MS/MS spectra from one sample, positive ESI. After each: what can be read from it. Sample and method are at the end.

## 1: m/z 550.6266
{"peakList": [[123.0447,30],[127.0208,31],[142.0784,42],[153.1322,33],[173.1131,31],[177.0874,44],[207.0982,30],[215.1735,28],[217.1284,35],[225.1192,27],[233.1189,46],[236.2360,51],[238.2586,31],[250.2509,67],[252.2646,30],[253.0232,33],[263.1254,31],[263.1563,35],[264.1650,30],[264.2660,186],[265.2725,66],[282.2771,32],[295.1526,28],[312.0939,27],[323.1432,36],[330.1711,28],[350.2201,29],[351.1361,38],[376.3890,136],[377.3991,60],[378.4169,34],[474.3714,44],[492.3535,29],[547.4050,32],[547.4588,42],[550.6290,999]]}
Ion formula probably C38H80N+. RT = 583 s

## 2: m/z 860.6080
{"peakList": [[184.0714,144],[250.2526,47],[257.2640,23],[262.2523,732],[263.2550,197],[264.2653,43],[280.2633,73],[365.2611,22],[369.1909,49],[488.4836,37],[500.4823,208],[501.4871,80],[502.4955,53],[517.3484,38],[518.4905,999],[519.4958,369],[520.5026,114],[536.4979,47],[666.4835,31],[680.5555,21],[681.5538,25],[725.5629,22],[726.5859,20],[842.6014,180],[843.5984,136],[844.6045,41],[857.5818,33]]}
Fragments: 518.4905 C34H64NO2+, 262.2523 C18H32N+. A weak lead: Hex2Cer 34:2;O2, C46H85NO13, [M+H]+. RT = 586 s

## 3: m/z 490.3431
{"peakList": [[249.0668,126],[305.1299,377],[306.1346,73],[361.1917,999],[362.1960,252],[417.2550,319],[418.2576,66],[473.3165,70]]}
Ion formula probably C29H49NO3P+. Class: Benzene and substituted derivatives. A better scan would help confirm this. RT = 587 s.
Candidates for C29H45O3P [M+NH4]+, with the chance of each: bis(2,4-ditert-butylphenyl) methyl phosphite, COP(Oc1ccc(C(C)(C)C)cc1C(C)(C)C)Oc1ccc(C(C)(C)C)cc1C(C)(C)C: 0.29; CC(C)(C)c1ccc(OP(C)(=O)Oc2ccc(C(C)(C)C)cc2C(C)(C)C)c(C(C)(C)C)c1: 0.08; not listed: 0.63

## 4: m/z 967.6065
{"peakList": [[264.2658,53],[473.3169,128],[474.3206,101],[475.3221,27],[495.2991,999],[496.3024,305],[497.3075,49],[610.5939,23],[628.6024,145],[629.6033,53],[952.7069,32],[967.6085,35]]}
Ion C58H90NaO6P2+, likely [2M+Na]+ of C29H45O3P; structure open. Class: Benzene and substituted derivatives. This ion alone may not settle the call. RT = 588 s

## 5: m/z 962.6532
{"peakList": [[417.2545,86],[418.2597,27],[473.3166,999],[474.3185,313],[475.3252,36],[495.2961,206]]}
Ion C58H94NO6P2+, likely [2M+NH4]+ of C29H45O3P; structure open. Class: Benzene and substituted derivatives. This ion alone may not settle the call. RT = 588 s

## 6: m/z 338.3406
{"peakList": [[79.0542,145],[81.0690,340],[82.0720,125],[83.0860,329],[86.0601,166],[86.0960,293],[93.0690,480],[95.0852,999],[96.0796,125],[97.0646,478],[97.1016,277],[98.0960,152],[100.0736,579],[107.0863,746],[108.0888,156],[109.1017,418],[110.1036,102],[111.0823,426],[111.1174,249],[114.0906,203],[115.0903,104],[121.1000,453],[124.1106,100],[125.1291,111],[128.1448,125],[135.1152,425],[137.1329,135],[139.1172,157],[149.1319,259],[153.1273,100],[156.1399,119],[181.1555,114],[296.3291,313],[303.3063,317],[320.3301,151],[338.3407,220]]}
Precursor loses H2O to 320.3301, C2H2O to 296.3291. Fragment formulas: 97.0646 C6H9O+, 95.0852 C7H11+, 93.0690 C7H9+. A weak lead: FA 22:1 amide, C22H43NO, [M+H]+. RT = 594 s

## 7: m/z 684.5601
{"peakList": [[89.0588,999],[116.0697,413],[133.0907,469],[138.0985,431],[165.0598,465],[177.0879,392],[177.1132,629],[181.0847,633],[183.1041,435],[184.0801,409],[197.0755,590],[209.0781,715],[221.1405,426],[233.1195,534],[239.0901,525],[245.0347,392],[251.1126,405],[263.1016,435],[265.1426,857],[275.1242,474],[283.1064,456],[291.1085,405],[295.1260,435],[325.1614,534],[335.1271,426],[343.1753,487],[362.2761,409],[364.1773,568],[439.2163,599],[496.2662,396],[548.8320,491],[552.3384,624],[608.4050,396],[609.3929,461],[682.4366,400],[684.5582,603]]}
Ion formula probably C36H78NO10+. A better scan would help confirm this. RT = 599 s

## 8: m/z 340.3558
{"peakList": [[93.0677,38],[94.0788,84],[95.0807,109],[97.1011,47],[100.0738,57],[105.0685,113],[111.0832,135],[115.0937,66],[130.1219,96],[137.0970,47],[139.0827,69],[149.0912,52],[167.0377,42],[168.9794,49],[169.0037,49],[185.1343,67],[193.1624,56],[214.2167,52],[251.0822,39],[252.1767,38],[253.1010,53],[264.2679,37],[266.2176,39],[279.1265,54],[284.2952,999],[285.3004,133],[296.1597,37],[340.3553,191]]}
Ion C22H46NO+, likely [M+H]+ of C22H45NO; structure open. A better scan would help confirm this. RT = 600 s.
Candidates for C22H45NO [M+H]+, with the chance of each: N-butyloctadecanamide, CCCCCCCCCCCCCCCCCC(=O)NCCCC: 0.11; not listed: 0.89

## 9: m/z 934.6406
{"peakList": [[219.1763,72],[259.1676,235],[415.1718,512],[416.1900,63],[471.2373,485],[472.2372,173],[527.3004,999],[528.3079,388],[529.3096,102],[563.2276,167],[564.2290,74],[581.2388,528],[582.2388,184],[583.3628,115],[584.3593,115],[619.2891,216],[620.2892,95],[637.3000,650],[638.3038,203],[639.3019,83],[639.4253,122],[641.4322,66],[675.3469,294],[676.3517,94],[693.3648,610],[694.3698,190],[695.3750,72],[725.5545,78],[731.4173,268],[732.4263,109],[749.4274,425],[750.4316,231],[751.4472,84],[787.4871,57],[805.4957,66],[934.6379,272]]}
Ion formula probably C56H88NO10+. This ion alone may not settle the call. RT = 608 s

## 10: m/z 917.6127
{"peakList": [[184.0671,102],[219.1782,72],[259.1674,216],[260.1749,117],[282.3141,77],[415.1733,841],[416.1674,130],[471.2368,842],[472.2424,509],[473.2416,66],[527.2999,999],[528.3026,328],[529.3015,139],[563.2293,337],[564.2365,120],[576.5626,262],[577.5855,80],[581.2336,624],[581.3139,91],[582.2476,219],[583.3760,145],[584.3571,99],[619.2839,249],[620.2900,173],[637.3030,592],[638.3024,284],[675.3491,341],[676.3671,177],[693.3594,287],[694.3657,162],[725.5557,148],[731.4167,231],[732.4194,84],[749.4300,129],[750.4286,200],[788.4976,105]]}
Ion formula probably C56H85O10+. A better scan would help confirm this. RT = 608 s

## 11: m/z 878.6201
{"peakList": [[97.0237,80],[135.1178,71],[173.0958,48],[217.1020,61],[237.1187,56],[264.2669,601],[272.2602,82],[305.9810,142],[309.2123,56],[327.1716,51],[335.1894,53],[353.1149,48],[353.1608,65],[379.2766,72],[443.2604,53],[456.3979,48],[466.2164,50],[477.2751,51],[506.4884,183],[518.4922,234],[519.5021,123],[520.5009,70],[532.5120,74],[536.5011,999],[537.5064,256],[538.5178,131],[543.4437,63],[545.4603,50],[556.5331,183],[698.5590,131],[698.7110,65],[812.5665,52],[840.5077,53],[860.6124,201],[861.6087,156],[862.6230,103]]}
Precursor loses C6H12O6 to 698.5590. Ion formula C46H88NO14+; adduct and structure open. A better scan would help confirm this. RT = 615 s

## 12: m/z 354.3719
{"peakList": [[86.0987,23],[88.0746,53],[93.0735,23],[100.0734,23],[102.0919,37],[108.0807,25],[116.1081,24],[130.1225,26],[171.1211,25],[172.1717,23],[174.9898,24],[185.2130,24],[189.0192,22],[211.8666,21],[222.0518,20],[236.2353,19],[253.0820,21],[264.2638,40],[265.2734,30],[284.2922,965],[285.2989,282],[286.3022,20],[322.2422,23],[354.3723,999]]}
Ion formula C23H48NO+; adduct and structure open. RT = 615 s

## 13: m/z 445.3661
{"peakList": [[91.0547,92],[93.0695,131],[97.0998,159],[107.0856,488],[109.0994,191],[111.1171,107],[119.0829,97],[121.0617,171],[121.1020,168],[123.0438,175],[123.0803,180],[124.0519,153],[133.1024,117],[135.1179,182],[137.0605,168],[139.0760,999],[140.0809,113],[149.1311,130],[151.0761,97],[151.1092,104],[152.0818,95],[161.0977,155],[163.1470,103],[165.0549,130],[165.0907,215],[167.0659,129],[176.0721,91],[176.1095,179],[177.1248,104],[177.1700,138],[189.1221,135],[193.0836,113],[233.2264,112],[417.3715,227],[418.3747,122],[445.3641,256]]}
Precursor loses CO to 417.3715. Fragments: 417.3715 C28H49O2+, 165.0907 C10H13O2+, 139.0760 C8H11O2+, 123.0803 C8H11O+, 123.0438 C7H7O2+, 107.0856 C8H11+. Ion formula probably C29H49O3+. RT = 621 s.
Candidates for C29H48O3 [M+H]+, with the chance of each: Messagenin, CC(=O)C1CCC2(CO)CCC3(C)C(CCC4C5(C)CCC(O)C(C)(C)C5CCC43C)C12: 0.10; 26-Nor-8-oxo-alpha-onocerin, C=C1CCC2C(C)(C)C(O)CCC2(C)C1CCC1C(=O)CCC2C(C)(C)C(O)CCC12C: 0.04; not listed: 0.86

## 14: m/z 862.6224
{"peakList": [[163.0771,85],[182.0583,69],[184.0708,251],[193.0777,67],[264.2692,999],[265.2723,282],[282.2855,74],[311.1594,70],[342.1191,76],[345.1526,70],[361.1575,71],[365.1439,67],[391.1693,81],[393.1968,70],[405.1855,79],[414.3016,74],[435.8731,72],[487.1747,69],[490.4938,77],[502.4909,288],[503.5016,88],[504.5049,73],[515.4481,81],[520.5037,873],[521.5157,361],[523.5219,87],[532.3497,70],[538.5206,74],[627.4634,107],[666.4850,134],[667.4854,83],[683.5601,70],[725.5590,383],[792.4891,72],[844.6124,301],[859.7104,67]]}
Precursor loses H2O to 844.6124. Peaks explained: 844.6124 C46H86NO12+, 683.5601 C44H75O5+, 365.1439 C15H25O10+, 361.1575 C27H21O+, 345.1526 C16H25O8+. Ion formula C46H88NO13+; adduct and structure open. RT = 627 s

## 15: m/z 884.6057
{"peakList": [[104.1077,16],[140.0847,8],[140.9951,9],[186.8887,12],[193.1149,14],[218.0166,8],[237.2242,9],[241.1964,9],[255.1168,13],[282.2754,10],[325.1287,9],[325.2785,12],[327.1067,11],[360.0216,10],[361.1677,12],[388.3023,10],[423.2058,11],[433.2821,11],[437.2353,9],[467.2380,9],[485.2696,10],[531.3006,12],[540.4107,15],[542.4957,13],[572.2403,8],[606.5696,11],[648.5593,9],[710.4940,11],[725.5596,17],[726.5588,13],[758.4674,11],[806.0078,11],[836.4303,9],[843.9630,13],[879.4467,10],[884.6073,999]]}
Ion formula C46H87NNaO13+; adduct and structure open. This ion alone may not settle the call. RT = 630 s

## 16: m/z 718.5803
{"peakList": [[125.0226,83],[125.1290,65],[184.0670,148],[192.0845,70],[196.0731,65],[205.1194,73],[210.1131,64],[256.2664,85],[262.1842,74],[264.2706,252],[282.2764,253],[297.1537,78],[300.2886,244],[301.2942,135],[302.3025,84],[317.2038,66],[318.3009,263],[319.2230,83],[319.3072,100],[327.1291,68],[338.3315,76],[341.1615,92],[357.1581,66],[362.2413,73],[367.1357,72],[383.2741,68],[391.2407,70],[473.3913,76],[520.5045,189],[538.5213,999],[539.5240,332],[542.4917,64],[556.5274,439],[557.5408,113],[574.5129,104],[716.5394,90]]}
Precursor loses C6H10O5 to 556.5274. Ion formula C40H80NO9+; adduct and structure open. A better scan would help confirm this. RT = 630 s

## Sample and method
Species: Homo sapiens
Acquired on: maXis
Extract: ethyl acetate and methanol
Method: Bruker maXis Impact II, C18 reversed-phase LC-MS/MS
Clinical group: cystic fibrosis
Material: sputum
Study: Longitudinal CF Sputum Samples
MassIVE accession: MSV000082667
